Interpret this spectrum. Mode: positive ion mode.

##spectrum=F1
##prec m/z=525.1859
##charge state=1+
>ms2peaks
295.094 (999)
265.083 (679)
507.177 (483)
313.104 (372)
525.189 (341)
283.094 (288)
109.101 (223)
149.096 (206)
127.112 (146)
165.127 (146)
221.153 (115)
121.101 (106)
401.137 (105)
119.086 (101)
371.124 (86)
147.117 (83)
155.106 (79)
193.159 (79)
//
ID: Candidate ion formulas, none certain: C27H29N2O9+, score 0.27. Precursor loses H2O to 507.177. Fragments with one fitting formula: 147.117 C11H15+, 121.101 C9H13+, 119.086 C9H11+, 109.101 C8H13+. It comes off at 4.0 min.

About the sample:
Organism: Marinobacter
Acquired on: Q Exactive
Preparation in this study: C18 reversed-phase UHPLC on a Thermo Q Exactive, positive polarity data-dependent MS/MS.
Project: Bacterial inhibitory zone exp 20190118
Tags: bacteria
